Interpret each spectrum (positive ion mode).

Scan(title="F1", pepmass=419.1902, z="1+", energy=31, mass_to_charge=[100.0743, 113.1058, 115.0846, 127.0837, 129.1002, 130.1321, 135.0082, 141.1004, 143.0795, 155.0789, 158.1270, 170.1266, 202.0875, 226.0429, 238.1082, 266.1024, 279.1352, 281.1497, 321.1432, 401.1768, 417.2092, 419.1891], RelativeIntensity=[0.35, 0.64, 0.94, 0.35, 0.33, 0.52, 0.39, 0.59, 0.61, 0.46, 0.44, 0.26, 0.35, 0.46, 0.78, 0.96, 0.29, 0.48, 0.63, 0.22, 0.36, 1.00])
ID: Low-mass fragments fit 170.1266 C8H16N3O+, 158.1270 C7H16N3O+, 143.0795 C6H11N2O2+, 130.1321 C6H16N3+, 113.1058 C6H13N2+. Elutes at 6.7 min.

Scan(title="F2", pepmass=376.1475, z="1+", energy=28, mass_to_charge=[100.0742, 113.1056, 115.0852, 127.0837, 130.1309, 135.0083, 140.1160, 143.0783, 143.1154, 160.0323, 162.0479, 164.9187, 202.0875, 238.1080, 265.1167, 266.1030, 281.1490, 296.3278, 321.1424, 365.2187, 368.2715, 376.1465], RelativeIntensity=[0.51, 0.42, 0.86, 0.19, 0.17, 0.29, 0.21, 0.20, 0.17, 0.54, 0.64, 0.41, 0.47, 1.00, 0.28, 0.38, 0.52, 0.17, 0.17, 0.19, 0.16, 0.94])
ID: Low-mass fragments fit 115.0852 C5H11N2O+, 113.1056 C6H13N2+. Elutes at 6.7 min.

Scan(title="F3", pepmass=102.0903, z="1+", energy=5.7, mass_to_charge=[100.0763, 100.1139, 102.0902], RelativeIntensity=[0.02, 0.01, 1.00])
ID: Ion formula C5H12NO+; adduct and structure open. May be an in-source fragment. Elutes at 7.0 min.

Scan(title="F4", pepmass=229.1526, z="1+", energy=16, mass_to_charge=[114.0526, 120.9942, 124.0747, 125.0193, 127.0322, 127.0846, 128.0344, 128.1048, 142.0843, 143.0879, 163.0068, 170.0787, 181.0141, 196.0947, 229.1515], RelativeIntensity=[0.03, 0.07, 0.04, 0.03, 0.03, 0.03, 0.02, 0.03, 0.45, 0.02, 0.02, 0.02, 0.10, 0.02, 1.00], assignment=["", "", "C7H10NO+", "", "", "C6H11N2O+", "", "", "C7H12NO2+ loss of C4H9NO", "", "", "", "", "", "C11H21N2O3+ (precursor)"])
ID: [M]+ of C11H21N2O3; best candidate, uncertain: Tmap, CC(C(=O)N1CCCC1C(=O)[O-])[N+](C)(C)C. A better scan would help confirm this. (p = 0.63). Elutes at 7.0 min.
Ranked candidates for C11H20N2O3 [M]+: Tmap, CC(C(=O)N1CCCC1C(=O)[O-])[N+](C)(C)C, p=0.63; something else, p=0.37

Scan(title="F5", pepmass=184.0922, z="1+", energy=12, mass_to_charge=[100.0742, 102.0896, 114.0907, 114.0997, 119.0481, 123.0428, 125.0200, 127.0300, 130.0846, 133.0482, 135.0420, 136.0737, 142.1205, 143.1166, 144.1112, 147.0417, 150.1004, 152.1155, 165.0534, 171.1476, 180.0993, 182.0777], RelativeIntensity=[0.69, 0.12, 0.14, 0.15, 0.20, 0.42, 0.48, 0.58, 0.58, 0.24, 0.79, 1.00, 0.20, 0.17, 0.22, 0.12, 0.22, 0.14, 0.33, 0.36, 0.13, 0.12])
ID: Ion formula C7H15NNaO3+; adduct and structure open. This ion alone may not settle the call. Elutes at 6.9 min.

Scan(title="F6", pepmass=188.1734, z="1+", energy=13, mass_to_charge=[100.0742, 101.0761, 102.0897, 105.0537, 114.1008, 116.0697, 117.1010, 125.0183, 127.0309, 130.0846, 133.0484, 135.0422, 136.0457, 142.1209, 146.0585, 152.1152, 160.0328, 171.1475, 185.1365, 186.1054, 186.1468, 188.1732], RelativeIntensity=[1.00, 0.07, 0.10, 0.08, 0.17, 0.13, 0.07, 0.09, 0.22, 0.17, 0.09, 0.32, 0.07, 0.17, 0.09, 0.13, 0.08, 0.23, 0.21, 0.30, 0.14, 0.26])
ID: Ion formula probably C9H22N3O+. This spectrum alone may not be enough to confirm it. Elutes at 6.8 min.

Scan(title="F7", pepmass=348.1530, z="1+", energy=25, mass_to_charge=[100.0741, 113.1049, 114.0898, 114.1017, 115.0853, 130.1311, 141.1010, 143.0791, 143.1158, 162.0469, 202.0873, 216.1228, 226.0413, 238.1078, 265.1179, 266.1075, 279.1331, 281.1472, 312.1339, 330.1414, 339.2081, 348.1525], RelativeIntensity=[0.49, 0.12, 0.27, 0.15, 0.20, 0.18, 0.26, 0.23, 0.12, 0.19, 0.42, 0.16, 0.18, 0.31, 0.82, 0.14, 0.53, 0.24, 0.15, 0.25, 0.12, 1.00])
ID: Ranked ion formulas (unconfirmed): C17H22N3O5+ (65% of fragment height). If right, neutral C17H21N3O5, [M+H]+. If C17H22N3O5+: fragment formulas: 330.1414 C17H20N3O4+, 281.1472 C14H21N2O4+, 279.1331 C14H19N2O4+, 143.1158 C7H15N2O+, 141.1010 C7H13N2O+, 115.0853 C5H11N2O+, 114.1017 C5H12N3+, 114.0898 C6H12NO+, 100.0741 C5H10NO+. Mass differences fit H2O to 330.1414. Elutes at 6.7 min.

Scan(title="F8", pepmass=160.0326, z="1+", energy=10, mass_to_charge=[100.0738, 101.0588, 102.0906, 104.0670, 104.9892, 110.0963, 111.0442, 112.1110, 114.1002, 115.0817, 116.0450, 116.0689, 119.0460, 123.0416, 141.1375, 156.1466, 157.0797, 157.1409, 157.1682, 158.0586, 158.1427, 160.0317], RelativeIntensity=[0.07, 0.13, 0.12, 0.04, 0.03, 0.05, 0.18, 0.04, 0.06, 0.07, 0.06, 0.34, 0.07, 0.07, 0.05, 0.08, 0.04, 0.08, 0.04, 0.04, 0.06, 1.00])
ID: No annotation. Elutes at 6.8 min.

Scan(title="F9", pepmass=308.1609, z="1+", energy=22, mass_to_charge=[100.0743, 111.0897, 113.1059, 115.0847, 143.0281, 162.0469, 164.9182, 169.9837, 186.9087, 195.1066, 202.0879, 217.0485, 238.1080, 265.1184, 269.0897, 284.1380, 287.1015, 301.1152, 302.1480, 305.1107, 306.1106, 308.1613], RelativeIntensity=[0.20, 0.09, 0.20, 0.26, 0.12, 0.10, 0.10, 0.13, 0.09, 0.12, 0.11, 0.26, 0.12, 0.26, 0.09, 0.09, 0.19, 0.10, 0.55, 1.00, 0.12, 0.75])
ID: Likely metal adduct ion. (p = 0.51). Elutes at 6.7 min.

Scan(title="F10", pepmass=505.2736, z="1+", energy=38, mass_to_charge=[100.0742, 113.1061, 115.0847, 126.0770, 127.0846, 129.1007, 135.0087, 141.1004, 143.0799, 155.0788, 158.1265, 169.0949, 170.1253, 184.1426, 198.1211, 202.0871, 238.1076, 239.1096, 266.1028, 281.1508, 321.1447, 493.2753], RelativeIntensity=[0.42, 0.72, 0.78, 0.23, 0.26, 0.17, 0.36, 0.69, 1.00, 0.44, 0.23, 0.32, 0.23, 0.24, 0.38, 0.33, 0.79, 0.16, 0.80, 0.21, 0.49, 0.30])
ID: Low-mass fragments fit 143.0799 C6H11N2O2+, 115.0847 C5H11N2O+, 113.1061 C6H13N2+. Elutes at 6.8 min.

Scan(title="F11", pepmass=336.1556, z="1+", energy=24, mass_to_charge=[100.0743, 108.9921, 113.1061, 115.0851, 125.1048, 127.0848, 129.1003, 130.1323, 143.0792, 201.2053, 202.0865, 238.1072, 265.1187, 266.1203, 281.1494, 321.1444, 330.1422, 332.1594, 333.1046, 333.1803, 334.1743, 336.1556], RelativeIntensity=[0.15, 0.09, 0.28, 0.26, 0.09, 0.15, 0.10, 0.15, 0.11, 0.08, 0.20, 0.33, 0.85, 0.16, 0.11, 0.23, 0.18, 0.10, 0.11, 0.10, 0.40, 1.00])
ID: Low-mass fragments fit 130.1323 C6H16N3+, 115.0851 C5H11N2O+, 113.1061 C6H13N2+. Elutes at 6.7 min.

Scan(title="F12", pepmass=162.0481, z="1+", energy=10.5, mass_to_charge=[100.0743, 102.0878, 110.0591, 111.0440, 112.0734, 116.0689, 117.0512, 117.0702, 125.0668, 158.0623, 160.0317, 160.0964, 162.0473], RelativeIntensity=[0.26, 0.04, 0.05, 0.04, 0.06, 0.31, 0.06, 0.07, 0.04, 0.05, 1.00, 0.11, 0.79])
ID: Unknown. Elutes at 6.8 min.

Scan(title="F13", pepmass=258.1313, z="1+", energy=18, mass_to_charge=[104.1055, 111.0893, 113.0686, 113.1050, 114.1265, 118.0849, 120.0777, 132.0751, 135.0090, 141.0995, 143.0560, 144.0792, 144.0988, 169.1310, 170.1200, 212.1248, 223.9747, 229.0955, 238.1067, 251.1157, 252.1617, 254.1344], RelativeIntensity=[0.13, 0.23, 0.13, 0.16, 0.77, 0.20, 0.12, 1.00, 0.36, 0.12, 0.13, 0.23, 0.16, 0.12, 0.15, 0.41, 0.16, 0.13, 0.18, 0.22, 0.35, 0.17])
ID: Ion formula probably C12H20NO5+. May be an in-source fragment. Elutes at 7.0 min.

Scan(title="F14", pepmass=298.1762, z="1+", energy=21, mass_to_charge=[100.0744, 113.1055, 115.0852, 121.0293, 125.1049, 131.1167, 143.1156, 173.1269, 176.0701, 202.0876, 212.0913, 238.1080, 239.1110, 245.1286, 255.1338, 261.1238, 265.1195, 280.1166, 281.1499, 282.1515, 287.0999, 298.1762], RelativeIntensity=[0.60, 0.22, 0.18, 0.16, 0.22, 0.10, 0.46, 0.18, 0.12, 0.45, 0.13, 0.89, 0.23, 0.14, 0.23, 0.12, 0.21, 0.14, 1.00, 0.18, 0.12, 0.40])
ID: Ranked ion formulas (unconfirmed): C11H28N3O4S+ (58% of fragment height). If right, neutral C11H27N3O4S, [M+H]+. If C11H28N3O4S+: main product ions: 281.1499 C11H25N2O4S+, 255.1338 C9H23N2O4S+, 245.1286 C11H21N2O2S+, 238.1080 C9H20NO4S+, 202.0876 C9H16NO2S+, 173.1269 C8H17N2O2+, 131.1167 C6H15N2O+, 115.0852 C5H11N2O+, 113.1055 C6H13N2+, 100.0744 C5H10NO+. Mass differences fit NH3 to 281.1499. Elutes at 6.8 min.

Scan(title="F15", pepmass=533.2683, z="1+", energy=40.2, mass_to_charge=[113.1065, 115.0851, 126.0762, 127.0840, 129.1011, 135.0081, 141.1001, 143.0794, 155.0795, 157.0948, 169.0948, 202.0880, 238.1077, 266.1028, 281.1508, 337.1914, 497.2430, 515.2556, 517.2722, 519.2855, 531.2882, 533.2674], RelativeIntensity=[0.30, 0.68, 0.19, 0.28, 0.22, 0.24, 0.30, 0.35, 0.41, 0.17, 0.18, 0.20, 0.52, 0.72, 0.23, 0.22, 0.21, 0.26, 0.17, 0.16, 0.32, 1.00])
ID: Mass differences fit H2O to 515.2556. Low-mass fragments fit 143.0794 C6H11N2O2+, 115.0851 C5H11N2O+, 113.1065 C6H13N2+. Elutes at 6.8 min.

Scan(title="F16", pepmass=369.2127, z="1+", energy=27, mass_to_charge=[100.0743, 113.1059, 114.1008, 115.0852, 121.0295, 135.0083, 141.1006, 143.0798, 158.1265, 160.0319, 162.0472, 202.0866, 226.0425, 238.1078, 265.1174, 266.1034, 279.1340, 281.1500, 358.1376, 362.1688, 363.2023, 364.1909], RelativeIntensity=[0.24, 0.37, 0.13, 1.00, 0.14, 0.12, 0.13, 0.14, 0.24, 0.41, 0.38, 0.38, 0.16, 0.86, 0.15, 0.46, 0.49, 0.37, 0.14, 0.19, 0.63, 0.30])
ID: Low-mass fragments fit 143.0798 C6H11N2O2+, 115.0852 C5H11N2O+, 114.1008 C5H12N3+, 113.1059 C6H13N2+. Elutes at 6.8 min.

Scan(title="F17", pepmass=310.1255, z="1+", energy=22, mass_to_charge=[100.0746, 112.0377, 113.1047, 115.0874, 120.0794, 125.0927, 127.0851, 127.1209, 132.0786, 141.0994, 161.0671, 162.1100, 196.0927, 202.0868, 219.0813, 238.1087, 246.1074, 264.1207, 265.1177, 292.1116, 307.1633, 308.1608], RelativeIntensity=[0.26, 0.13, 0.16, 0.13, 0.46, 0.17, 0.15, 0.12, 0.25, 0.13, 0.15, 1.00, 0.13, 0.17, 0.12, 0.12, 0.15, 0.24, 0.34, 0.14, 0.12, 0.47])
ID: Ion formula probably C15H20NO6+. A better scan would help confirm this. Elutes at 7.0 min.

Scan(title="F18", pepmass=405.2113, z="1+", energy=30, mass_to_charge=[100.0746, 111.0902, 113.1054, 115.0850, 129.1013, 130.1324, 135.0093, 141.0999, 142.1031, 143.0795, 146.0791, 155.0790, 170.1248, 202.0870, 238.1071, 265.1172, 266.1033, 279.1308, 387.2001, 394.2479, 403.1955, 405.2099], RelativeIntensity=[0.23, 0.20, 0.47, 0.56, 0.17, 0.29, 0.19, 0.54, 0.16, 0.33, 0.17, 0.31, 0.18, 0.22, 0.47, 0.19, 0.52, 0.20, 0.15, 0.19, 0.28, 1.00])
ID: Mass differences fit H2O to 387.2001. Low-mass fragments fit 146.0791 C6H12NO3+, 143.0795 C6H11N2O2+, 130.1324 C6H16N3+, 129.1013 C6H13N2O+, 115.0850 C5H11N2O+, 113.1054 C6H13N2+, 111.0902 C6H11N2+. Elutes at 6.7 min.

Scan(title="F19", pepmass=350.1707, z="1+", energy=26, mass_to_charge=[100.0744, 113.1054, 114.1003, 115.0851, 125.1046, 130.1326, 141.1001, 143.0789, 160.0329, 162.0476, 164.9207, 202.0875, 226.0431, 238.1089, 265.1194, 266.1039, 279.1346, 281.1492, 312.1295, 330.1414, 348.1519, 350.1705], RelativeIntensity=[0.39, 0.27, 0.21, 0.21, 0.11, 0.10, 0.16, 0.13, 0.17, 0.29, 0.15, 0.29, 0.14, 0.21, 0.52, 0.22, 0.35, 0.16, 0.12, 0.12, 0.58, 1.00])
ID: Low-mass fragments fit 130.1326 C6H16N3+, 115.0851 C5H11N2O+. Elutes at 6.8 min.

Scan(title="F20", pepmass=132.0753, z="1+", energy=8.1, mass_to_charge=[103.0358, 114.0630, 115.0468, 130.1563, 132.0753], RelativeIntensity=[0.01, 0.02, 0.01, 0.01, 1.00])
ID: Ion formula C4H10N3O2+; adduct and structure open. A better scan would help confirm this. Elutes at 7.0 min.

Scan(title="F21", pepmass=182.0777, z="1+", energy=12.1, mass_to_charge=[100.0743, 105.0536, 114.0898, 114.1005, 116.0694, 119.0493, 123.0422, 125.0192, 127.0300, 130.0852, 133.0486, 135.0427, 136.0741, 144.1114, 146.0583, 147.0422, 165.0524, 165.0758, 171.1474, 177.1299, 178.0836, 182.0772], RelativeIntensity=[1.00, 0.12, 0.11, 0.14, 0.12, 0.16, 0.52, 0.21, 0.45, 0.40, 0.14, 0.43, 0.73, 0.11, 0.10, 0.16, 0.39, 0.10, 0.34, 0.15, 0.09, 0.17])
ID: Ion formula C7H13NNaO3+; adduct and structure open. This ion alone may not settle the call. Elutes at 6.9 min.

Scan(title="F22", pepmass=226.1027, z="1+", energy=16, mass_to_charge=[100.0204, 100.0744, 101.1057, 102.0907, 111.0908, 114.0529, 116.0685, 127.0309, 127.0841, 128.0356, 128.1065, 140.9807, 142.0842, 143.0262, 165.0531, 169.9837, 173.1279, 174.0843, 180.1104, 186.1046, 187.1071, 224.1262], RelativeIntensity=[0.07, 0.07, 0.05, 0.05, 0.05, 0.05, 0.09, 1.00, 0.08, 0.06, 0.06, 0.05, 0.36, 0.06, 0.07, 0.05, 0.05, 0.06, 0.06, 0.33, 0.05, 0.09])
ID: Ion formula probably C9H17NNaO4+. This ion alone may not settle the call. Much of the strong signal is not assigned to this ion. Elutes at 6.9 min.

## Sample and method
Organism: Homo sapiens
Acquired on: Agilent 6550 QTOF
Method: HILIC positive mode
Material: follicular fluid
This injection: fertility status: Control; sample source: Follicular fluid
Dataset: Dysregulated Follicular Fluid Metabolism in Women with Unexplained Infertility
